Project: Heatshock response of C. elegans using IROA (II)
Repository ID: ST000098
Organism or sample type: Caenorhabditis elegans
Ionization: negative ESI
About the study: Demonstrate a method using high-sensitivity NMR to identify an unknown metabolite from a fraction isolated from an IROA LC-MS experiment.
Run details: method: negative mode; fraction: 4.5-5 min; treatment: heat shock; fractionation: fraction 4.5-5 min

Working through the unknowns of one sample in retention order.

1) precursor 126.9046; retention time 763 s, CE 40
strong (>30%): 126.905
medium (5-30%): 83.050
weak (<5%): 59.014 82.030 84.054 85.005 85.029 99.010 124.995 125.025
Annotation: Formula: undetermined. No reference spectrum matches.

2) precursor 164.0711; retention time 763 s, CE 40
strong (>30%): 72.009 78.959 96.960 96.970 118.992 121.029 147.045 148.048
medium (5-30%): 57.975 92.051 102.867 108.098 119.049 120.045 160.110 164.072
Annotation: Precursor loses NH3 to 147.045, CH3NO to 119.049. Formula: undetermined. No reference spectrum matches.

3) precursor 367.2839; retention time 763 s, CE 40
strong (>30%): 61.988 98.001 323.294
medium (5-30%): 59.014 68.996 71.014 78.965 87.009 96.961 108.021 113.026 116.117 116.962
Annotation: Tentative composition C22H39O4-.

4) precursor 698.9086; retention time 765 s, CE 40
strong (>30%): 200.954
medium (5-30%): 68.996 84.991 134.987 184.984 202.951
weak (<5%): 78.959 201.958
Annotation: Likely inorganic or metal-containing ion. (p = 0.80)

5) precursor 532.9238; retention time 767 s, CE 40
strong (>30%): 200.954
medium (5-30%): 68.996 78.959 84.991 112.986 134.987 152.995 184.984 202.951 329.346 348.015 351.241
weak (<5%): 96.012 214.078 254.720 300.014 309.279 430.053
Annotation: Likely inorganic or metal-containing ion. (p = 0.80)

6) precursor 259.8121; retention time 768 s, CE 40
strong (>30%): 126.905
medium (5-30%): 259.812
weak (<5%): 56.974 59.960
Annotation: Likely inorganic or metal-containing ion. (p = 0.65)

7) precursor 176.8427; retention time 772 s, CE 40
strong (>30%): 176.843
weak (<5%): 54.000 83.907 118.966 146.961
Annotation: Likely inorganic or metal-containing ion. (p = 0.65)

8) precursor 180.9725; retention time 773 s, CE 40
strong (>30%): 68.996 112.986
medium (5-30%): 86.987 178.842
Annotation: [M-H+HCOONa]- of C2HF3O2, probably Trifluoroacetic acid, O=C(O)C(F)(F)F. This ion alone may not settle the call. (p = 0.74).
Fragment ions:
m/z 68.996 CF3- loss of C2HNaO4
m/z 86.987 CHFNaO2- loss of C2F2O2
m/z 112.986 C2F3O2- loss of CHNaO2

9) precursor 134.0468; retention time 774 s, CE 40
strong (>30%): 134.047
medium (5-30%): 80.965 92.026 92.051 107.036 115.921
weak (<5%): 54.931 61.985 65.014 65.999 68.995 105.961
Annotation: Precursor loses HCN to 107.036. Formula: undetermined. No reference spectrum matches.

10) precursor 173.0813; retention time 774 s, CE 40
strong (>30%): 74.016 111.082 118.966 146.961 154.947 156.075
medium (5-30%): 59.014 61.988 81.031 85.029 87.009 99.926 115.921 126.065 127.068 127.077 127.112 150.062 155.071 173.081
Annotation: Ion formula C8H13O4-; adduct and structure open. Some main peaks are unassigned, so the spectrum may be mixed. The spectrum may be mixed.

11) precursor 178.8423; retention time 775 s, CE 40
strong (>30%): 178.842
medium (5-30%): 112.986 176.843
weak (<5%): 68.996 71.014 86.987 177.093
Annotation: Likely inorganic or metal-containing ion. (p = 0.80)

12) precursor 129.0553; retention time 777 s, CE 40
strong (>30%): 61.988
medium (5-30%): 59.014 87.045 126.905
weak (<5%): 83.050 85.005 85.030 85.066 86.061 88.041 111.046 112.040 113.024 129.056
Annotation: Ion formula C6H9O3-; adduct and structure open. Some main peaks are unassigned, so the spectrum may be mixed. The spectrum may be mixed.

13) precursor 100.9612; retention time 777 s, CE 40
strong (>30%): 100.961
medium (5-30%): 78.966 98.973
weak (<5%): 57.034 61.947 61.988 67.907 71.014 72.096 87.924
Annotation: Likely inorganic or metal-containing ion. This scan alone may not settle the call. (p = 0.78)

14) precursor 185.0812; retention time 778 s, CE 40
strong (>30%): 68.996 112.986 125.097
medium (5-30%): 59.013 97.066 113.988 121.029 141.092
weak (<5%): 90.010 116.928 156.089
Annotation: Formula: undetermined. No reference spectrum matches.

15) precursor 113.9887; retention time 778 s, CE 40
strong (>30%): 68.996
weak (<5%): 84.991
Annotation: [M-H]- of C2HF3O2, probably Trifluoroacetic acid, O=C(O)C(F)(F)F. Likely class: Carboxylic acids and derivatives. The selected precursor is its M+1 isotope peak. (p = 0.76)

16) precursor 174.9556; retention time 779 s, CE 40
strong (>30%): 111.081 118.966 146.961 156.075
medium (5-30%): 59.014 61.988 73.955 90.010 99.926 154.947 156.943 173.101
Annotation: Precursor loses CO to 146.961. Formula: undetermined. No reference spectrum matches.

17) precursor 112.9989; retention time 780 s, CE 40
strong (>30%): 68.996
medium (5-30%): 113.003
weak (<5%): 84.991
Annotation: Likely formula C3H2N2O3 ([M-H]-, ion C3HN2O3-). Some main peaks are unassigned, so the spectrum may be mixed. The spectrum may be mixed.

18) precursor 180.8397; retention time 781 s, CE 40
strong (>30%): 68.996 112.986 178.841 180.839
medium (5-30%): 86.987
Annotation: Likely inorganic or metal-containing ion. (p = 0.80) The spectrum may be mixed.

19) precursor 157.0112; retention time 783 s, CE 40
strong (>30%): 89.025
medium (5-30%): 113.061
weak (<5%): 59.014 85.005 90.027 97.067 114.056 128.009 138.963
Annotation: Formula: undetermined. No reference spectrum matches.
